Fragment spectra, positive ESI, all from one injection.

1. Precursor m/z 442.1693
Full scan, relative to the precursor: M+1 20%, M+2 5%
- 63.023 <3>
- 79.054 <12> = C6H7+
- 89.039 <87> = C7H5+
- 95.049 <6> = C6H7O+
- 107.049 <11> = C7H7O+
- 117.034 <50> = C8H5O+
- 135.044 <66> = C8H7O2+
- 145.029 <17> = C9H5O2+
- 163.039 <50> = C9H7O3+
- 207.066 <100> = C11H11O4+
- 383.097 <4>
- 442.172 <45> = precursor
C20H28NO10+; most likely C20H28NO10 as [M]+. No structure assigned. tR 10.8 min. Energy setting: 53.
Ranked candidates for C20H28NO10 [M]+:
- C[N+](C)(C)CCOC(=O)C=Cc1ccc(OC2OC(C(=O)O)C(O)C(O)C2O)c(O)c1 (in silico) 0.14
- C[N+](C)(C)CCOC(=O)C=Cc1ccc(O)c(OC2OC(C(=O)O)C(O)C(O)C2O)c1 (in silico) 0.06
- not listed 0.80

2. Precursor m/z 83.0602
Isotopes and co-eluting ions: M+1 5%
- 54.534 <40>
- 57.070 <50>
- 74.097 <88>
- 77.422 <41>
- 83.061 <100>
Ion formula probably C4H7N2+. Much of the strong signal is not assigned to this ion. tR 10.7 min. Energy setting: 53.

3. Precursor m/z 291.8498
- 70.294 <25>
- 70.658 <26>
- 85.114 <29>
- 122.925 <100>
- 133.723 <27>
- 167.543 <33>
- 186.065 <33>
Likely inorganic or metal-containing ion. This scan alone may not settle the call. tR 10.6 min. Energy setting: 53.

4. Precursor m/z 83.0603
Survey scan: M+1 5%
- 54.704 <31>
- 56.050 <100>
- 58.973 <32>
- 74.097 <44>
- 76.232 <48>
C4H7N2+; most likely C4H6N2 as [M+H]+. No structure assigned. Much of the strong signal is not assigned to this ion. tR 10.8 min. Energy setting: 53.

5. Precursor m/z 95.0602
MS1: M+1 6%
- 54.034 <100> = C3H4N+ (C2H3N lost)
- 55.042 <3>
The ion is C5H7N2+. tR 10.7 min. Energy setting: 53.

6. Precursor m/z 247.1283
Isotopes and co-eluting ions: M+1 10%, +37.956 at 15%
- 53.023 <4>
- 55.055 <29> = C4H7+
- 56.050 <34> = C3H6N+
- 59.050 <4>
- 72.081 <86> = C4H10N+
- 84.045 <100> = C4H6NO+
- 118.086 <15> = C5H12NO2+
- 184.097 <14> = C9H14NO3+ (CH5NO2 lost)
- 230.103 <7> = C10H16NO5+ (NH3 lost)
- 247.130 <12> = precursor
[M+H]+ of C10H18N2O5; best candidate, uncertain: gamma-glutamylvaline, CC(C)C(NC(=O)CCC(N)C(=O)O)C(=O)O. Likely class: Carboxylic acids and derivatives. tR 10.8 min. Energy setting: 53.
Ranked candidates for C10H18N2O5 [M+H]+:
- gamma-glutamylvaline, CC(C)C(NC(=O)CCC(N)C(=O)O)C(=O)O 0.69
- 2-amino-5-[[(1S)-1-carboxybutyl]amino]-5-oxopentanoic acid, CCCC(NC(=O)CCC(N)C(=O)O)C(=O)O 0.04
- not listed 0.27

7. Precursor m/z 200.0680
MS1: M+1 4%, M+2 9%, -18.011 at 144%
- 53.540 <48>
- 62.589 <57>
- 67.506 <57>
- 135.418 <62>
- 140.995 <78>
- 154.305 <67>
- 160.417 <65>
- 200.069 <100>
The ion is C7H15KNO3+. Another ion of the same compound would help confirm this. Much of the strong signal is not assigned to this ion. tR 10.7 min. Energy setting: 53.

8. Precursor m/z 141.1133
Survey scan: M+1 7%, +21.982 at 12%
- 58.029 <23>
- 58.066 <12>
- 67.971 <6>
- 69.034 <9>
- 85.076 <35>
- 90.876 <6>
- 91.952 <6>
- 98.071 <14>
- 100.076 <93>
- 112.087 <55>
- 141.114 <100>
The ion is C6H13N4+. tR 10.8 min. Energy setting: 53.

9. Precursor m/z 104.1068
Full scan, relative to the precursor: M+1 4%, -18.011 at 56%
- 58.066 <100> = C3H8N+ (C2H6O lost)
- 60.081 <42> = C3H10N+ (C2H4O lost)
- 61.011 <3>
- 104.107 <79> = precursor
[M]+ of C5H14NO; a weak lead is Choline, C[N+](C)(C)CCO or something close to it. Likely class: Organonitrogen compounds. tR 10.7 min. Energy setting: 53.
Ranked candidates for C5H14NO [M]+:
- Choline, C[N+](C)(C)CCO 0.46
- not listed 0.54

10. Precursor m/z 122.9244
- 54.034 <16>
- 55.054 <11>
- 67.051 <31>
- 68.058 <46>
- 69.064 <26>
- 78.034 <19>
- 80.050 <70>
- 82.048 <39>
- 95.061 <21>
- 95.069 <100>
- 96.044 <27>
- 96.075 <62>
Unknown. The spectrum may be mixed. tR 10.8 min. Energy setting: 53.

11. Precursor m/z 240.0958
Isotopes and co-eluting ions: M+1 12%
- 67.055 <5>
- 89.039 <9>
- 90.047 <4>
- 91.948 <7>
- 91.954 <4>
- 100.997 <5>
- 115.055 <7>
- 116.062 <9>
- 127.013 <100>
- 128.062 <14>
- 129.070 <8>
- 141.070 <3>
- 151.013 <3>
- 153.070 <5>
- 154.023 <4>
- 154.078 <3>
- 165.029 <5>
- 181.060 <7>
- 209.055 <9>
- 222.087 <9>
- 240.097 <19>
The ion is C13H17ClNO+. The selected precursor is its M+2 isotope peak. tR 10.7 min. Energy setting: 53.

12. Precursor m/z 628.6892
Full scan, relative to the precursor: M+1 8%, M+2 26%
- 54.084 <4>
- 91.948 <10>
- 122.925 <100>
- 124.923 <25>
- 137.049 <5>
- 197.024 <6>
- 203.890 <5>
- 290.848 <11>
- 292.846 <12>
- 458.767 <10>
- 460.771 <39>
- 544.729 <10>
Likely inorganic or metal-containing ion. tR 10.6 min. Energy setting: 53.

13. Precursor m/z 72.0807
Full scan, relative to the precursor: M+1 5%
- 55.055 <100> = C4H7+ (NH3 lost)
- 56.050 <9> = C3H6N+ (CH4 lost)
- 57.058 <45>
- 72.081 <90> = precursor
The ion is C4H10N+. May be an in-source fragment. tR 10.7 min. Energy setting: 53.

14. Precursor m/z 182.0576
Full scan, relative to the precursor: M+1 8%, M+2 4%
- 56.050 <100> = C3H6N+
- 56.052 <15>
- 57.935 <15>
- 112.087 <26>
- 141.114 <42>
- 182.059 <83> = precursor
[M+H]+ of C5H12NO4P; best candidate, uncertain: Glufosinate, CP(=O)(O)CCC(N)C(=O)O. Likely class: Carboxylic acids and derivatives. tR 10.8 min. Energy setting: 53.
Ranked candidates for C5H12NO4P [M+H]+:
- Glufosinate, CP(=O)(O)CCC(N)C(=O)O 0.63
- not listed 0.37

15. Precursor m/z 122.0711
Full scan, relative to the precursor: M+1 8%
- 54.034 <33> = C3H4N+ (C3H4N2 lost)
- 75.076 <100>
- 80.050 <13> = C5H6N+ (CH2N2 lost)
- 81.045 <85> = C4H5N2+ (C2H3N lost)
- 91.952 <20>
- 122.072 <97> = precursor
The ion is C6H8N3+. tR 10.6 min. Energy setting: 53.

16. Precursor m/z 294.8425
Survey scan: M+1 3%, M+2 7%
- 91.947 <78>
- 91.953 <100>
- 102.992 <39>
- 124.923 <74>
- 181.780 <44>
Likely inorganic or metal-containing ion. tR 10.6 min. Energy setting: 53.

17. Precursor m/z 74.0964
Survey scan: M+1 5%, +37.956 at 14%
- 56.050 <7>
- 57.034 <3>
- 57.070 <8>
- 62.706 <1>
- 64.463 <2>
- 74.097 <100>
The ion is C4H12N+. tR 10.8 min. Energy setting: 53.

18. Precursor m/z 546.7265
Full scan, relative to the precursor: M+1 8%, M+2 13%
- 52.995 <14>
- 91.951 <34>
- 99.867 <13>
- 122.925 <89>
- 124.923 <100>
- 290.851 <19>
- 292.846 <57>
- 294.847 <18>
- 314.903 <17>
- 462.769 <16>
Likely inorganic or metal-containing ion. tR 10.6 min. Energy setting: 53.

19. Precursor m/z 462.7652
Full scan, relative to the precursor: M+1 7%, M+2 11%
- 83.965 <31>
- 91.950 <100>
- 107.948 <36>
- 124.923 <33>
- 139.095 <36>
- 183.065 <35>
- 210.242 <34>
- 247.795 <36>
Likely inorganic or metal-containing ion. tR 10.6 min. Energy setting: 53.

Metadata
Sample origin: Rattus norvegicus
Instrument: Thermo Q Exactive Orbitrap
Material: serum
Health: control (group housed)
Dose: 15 mg/kg/day
Treatment: fluoxetine
Time: 3 weeks treatment
Sample: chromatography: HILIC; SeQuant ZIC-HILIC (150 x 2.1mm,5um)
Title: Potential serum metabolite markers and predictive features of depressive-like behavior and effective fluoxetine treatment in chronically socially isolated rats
